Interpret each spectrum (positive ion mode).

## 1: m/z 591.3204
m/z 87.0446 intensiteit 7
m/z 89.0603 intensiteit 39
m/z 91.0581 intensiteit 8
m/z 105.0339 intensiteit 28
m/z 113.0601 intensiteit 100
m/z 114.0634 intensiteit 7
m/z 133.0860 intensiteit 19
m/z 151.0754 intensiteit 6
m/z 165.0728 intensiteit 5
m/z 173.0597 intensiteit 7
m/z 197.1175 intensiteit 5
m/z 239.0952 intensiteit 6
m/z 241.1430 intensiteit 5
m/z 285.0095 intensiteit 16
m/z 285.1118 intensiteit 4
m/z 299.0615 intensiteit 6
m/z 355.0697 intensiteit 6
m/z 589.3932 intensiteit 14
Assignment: Small ions: 113.0601 C6H9O2+, 89.0603 C4H9O2+, 87.0446 C4H7O2+. Observed at 15.0 min.

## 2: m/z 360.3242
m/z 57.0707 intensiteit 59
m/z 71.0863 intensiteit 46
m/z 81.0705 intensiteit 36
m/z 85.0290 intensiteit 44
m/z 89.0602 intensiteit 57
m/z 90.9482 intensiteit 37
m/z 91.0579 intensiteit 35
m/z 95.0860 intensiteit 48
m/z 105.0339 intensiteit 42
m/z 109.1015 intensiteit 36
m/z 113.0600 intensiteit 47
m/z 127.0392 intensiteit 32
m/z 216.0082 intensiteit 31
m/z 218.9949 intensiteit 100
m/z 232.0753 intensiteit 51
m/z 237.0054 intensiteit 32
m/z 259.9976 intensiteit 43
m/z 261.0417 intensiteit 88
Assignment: Small ions: 127.0392 C6H7O3+, 113.0600 C6H9O2+, 109.1015 C8H13+, 95.0860 C7H11+, 89.0602 C4H9O2+, 85.0290 C4H5O2+, 81.0705 C6H9+, 71.0863 C5H11+, 57.0707 C4H9+. Observed at 15.2 min.

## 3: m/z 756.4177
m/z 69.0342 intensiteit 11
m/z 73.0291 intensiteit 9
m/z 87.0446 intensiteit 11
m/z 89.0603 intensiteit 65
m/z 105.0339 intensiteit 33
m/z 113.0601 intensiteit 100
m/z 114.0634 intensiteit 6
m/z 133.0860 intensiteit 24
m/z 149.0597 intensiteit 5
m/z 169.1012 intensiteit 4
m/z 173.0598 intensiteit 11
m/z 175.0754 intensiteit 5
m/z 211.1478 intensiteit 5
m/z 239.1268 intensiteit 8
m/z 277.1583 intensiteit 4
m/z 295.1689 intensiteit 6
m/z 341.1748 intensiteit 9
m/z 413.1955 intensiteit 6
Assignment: Small ions: 113.0601 C6H9O2+, 89.0603 C4H9O2+, 87.0446 C4H7O2+, 73.0291 C3H5O2+, 69.0342 C4H5O+. Observed at 15.2 min.

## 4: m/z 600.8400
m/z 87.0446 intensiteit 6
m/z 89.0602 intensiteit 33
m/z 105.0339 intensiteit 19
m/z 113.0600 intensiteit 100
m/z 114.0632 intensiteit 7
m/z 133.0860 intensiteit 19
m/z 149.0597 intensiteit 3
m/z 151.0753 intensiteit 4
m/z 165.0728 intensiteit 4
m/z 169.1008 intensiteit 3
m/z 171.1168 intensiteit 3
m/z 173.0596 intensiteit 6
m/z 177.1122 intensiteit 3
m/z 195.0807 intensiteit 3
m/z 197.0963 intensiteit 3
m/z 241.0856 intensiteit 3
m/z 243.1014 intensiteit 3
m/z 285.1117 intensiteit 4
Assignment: Small ions: 113.0600 C6H9O2+, 89.0602 C4H9O2+, 87.0446 C4H7O2+. Observed at 15.1 min.

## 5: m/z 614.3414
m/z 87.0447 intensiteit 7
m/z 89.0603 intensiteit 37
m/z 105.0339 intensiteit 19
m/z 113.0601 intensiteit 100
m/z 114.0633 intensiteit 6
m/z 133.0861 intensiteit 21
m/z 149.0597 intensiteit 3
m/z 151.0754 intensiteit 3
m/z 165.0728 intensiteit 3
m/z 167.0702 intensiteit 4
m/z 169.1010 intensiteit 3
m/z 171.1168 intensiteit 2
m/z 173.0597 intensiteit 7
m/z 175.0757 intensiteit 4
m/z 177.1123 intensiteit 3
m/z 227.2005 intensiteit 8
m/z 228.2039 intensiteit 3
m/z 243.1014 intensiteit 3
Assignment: Small ions: 113.0601 C6H9O2+, 89.0603 C4H9O2+, 87.0447 C4H7O2+. Observed at 15.1 min.

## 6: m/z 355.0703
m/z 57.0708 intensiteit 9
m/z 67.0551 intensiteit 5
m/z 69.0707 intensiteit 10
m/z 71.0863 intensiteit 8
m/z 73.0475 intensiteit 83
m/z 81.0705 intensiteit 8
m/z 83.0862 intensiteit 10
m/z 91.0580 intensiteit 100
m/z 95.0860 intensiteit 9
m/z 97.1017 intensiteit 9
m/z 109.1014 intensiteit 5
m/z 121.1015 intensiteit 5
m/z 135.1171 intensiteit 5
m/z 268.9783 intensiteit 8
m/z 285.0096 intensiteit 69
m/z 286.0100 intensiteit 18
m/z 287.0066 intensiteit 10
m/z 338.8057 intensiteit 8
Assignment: Likely siloxane background ion. Observed at 15.1 min.

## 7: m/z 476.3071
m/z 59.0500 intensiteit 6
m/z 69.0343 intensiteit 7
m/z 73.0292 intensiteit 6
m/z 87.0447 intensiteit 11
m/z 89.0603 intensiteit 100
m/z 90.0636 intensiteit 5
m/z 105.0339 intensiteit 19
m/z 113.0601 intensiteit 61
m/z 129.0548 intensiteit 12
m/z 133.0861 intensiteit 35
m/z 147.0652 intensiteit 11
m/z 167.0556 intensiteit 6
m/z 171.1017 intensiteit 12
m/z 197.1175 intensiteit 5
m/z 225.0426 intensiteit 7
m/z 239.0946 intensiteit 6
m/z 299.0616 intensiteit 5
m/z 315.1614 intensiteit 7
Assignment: Small ions: 133.0861 C6H13O3+, 129.0548 C6H9O3+, 113.0601 C6H9O2+, 89.0603 C4H9O2+, 87.0447 C4H7O2+, 73.0292 C3H5O2+, 69.0343 C4H5O+, 59.0500 C3H7O+. Observed at 15.2 min.

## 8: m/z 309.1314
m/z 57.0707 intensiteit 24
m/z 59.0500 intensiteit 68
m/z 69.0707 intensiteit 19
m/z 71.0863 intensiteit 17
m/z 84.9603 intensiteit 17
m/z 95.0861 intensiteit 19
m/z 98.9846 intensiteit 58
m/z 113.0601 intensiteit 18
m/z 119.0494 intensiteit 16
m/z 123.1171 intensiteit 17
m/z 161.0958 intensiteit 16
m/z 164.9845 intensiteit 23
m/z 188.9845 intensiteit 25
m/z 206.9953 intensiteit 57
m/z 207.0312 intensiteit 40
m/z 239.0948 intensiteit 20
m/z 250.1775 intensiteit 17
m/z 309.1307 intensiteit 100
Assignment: Small ions: 123.1171 C9H15+, 113.0601 C6H9O2+, 95.0861 C7H11+, 71.0863 C5H11+, 69.0707 C5H9+, 59.0500 C3H7O+. Observed at 15.0 min.

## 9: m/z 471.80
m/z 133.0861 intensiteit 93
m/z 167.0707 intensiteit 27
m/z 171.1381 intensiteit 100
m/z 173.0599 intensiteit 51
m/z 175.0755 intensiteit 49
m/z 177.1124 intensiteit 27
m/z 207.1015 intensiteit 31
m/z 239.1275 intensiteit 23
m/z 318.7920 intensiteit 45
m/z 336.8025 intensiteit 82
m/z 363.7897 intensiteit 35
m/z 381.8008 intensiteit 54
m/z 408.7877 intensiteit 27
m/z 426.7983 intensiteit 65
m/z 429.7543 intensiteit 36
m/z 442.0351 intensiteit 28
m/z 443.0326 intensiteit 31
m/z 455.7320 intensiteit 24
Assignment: Small ions: 133.0861 C6H13O3+. Observed at 15.2 min.

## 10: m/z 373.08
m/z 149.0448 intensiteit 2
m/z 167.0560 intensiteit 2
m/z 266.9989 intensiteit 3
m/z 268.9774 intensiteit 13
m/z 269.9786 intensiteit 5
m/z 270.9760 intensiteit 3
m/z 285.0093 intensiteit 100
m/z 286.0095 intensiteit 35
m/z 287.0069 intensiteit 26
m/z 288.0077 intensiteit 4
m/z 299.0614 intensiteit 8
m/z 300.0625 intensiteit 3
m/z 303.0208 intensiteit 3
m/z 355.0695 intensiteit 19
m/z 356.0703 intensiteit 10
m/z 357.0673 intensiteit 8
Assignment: Likely siloxane background ion. Observed at 15.1 min.

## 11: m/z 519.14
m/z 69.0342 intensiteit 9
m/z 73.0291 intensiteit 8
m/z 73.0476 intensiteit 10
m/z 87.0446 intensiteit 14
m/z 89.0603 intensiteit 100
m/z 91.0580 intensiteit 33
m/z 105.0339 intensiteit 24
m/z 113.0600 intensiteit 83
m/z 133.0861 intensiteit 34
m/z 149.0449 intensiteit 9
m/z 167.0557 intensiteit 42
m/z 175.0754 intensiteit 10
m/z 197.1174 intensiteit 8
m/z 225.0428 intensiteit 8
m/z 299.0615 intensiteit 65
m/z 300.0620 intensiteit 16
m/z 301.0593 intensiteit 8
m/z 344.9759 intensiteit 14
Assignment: Likely metal adduct ion. Observed at 15.0 min.

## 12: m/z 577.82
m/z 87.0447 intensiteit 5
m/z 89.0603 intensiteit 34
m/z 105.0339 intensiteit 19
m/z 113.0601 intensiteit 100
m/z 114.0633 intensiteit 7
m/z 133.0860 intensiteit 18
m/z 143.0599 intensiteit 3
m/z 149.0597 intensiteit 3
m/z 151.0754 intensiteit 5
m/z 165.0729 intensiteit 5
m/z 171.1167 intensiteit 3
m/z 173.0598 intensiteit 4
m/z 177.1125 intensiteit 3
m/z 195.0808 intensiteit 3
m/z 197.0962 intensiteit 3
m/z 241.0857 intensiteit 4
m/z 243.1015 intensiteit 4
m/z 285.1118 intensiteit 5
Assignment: Small ions: 113.0601 C6H9O2+, 89.0603 C4H9O2+, 87.0447 C4H7O2+. Observed at 15.2 min.

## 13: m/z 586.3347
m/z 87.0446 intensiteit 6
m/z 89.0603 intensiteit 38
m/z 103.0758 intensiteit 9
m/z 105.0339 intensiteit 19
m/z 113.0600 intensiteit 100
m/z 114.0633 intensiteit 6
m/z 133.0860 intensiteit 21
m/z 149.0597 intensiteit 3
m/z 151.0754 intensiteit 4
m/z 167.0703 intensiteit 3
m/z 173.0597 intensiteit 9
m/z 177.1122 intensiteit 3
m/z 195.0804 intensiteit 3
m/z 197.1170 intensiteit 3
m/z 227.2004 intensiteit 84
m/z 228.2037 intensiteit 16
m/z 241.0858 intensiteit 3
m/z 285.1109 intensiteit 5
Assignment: Small ions: 113.0600 C6H9O2+, 103.0758 C5H11O2+, 89.0603 C4H9O2+, 87.0446 C4H7O2+. Observed at 15.0 min.

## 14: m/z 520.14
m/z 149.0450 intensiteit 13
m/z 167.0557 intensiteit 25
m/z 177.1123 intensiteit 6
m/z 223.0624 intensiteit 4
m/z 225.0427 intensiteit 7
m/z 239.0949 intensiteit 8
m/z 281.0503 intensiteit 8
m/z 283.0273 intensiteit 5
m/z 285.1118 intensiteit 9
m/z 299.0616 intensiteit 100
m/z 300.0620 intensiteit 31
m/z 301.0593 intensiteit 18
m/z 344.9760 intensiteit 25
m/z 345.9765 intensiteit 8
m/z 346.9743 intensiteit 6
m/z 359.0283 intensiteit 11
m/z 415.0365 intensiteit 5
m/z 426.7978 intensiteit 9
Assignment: Likely siloxane background ion. Observed at 15.2 min.

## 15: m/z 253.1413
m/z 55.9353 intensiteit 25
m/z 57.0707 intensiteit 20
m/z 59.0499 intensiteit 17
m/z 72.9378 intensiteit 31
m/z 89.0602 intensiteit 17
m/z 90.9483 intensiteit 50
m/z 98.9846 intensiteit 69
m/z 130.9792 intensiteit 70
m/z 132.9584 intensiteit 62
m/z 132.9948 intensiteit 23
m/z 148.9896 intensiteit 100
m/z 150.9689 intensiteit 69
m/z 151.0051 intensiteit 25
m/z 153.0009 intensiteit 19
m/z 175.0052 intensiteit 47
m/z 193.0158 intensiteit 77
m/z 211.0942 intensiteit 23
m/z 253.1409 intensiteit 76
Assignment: Small ions: 89.0602 C4H9O2+, 59.0499 C3H7O+, 57.0707 C4H9+. Observed at 15.1 min.

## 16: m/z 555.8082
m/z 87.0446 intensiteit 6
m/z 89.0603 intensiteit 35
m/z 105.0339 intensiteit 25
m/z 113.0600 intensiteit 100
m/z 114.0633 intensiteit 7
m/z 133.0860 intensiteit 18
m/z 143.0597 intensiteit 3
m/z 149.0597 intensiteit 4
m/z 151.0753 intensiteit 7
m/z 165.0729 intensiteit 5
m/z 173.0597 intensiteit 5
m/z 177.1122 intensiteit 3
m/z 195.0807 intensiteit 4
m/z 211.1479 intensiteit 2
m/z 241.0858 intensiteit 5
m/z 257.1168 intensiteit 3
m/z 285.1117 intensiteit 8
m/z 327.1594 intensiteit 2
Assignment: Small ions: 113.0600 C6H9O2+, 89.0603 C4H9O2+, 87.0446 C4H7O2+. Observed at 15.0 min.

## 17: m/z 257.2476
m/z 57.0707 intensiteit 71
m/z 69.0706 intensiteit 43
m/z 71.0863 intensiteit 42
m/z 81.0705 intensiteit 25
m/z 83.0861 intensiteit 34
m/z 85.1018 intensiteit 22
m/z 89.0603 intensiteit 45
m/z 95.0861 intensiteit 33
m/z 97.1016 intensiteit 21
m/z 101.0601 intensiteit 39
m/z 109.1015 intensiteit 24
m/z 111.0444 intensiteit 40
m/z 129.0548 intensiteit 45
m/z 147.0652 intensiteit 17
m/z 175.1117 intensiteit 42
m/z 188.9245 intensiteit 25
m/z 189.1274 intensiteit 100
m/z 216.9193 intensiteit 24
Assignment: Small ions: 101.0601 C5H9O2+, 97.1016 C7H13+, 89.0603 C4H9O2+, 85.1018 C6H13+, 83.0861 C6H11+, 71.0863 C5H11+, 69.0706 C5H9+, 57.0707 C4H9+. Observed at 15.1 min.

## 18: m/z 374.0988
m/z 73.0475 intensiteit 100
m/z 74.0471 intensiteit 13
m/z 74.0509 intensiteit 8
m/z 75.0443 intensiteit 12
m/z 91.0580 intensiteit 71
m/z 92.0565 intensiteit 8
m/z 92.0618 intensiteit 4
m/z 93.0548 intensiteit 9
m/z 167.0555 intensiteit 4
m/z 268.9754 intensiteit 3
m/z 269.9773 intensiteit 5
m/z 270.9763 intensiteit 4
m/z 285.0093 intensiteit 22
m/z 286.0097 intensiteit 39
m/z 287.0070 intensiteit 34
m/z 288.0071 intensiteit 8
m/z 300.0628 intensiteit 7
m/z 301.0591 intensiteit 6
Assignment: Likely metal adduct ion. Observed at 15.1 min.

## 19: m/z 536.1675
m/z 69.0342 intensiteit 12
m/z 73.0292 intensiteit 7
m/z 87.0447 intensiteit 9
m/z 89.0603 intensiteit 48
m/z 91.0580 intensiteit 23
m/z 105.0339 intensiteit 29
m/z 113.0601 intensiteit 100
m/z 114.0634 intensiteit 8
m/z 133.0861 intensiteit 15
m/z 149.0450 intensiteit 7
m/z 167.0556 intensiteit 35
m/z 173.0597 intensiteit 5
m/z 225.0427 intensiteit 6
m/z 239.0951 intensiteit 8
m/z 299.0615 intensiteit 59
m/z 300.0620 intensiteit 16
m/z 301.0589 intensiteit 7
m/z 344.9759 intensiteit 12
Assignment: Likely siloxane background ion. A better scan would help confirm this. Observed at 15.0 min.

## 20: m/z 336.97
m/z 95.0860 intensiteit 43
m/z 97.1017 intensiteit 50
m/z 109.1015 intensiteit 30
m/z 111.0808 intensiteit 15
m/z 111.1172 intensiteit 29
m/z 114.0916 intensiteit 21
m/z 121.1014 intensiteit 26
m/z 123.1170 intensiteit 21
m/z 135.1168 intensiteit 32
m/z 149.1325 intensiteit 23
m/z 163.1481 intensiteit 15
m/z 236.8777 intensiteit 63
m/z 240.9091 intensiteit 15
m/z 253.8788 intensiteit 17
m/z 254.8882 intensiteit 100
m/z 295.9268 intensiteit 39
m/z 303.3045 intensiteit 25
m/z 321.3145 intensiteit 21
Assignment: Likely metal adduct ion. Observed at 15.1 min.

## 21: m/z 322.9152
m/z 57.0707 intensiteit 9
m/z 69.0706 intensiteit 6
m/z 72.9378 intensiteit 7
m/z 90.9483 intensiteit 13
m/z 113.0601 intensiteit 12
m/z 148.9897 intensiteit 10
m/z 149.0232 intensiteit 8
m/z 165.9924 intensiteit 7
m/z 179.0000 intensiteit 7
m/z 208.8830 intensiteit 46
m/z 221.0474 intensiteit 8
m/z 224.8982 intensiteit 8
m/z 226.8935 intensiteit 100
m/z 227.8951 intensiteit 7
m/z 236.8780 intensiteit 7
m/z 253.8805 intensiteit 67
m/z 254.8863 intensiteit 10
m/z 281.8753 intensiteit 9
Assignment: Small ions: 113.0601 C6H9O2+, 69.0706 C5H9+, 57.0707 C4H9+. Observed at 15.2 min.

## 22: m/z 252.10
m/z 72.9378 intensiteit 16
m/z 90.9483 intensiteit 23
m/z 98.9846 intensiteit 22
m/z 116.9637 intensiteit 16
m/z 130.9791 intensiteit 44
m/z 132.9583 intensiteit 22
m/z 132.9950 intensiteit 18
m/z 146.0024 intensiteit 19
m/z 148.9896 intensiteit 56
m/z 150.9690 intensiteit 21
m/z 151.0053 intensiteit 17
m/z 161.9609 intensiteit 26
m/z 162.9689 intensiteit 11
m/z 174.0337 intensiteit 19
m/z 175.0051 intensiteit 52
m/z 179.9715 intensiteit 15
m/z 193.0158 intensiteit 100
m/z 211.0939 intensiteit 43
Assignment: Reads as iron adduct ion (FeC7H22N3O3+). Observed at 15.0 min.

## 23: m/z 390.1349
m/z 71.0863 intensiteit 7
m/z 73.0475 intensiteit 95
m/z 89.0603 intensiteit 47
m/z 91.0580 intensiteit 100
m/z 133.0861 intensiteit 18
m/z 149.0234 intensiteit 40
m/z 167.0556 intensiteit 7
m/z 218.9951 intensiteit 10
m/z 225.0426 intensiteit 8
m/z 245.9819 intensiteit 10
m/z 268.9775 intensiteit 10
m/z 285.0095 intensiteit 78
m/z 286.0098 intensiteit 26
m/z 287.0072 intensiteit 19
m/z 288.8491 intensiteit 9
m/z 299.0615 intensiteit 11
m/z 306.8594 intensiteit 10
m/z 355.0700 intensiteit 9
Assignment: Small ions: 133.0861 C6H13O3+, 89.0603 C4H9O2+, 71.0863 C5H11+. Observed at 15.1 min.

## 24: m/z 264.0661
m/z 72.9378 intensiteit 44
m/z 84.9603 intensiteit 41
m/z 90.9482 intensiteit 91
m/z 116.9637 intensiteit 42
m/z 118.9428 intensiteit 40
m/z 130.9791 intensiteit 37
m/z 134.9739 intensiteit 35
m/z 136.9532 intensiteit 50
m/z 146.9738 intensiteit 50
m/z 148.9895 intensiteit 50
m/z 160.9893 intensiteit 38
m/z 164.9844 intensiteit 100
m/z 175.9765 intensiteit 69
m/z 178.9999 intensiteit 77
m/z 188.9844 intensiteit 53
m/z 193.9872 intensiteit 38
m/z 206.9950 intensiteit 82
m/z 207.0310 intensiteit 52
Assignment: Reads as iron adduct ion (FeC10H19NO2Na+). Observed at 15.0 min.

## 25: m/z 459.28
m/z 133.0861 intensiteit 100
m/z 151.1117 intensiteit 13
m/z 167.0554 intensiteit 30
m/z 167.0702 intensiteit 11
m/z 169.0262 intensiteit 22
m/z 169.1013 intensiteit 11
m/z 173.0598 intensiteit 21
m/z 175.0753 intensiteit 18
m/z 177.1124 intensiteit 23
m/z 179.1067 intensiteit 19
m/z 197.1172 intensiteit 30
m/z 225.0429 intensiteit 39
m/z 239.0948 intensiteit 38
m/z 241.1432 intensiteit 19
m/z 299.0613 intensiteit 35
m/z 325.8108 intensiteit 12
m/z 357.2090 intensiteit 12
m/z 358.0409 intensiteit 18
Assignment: Small ions: 169.1013 C13H13+, 133.0861 C6H13O3+. Observed at 15.1 min.

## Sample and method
Organism: Theonella swinhoei
Mass spectrometer: Q Exactive
Preparation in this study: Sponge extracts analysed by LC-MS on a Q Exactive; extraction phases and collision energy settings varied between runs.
Project: Theonella swinhoei (white chemotype)
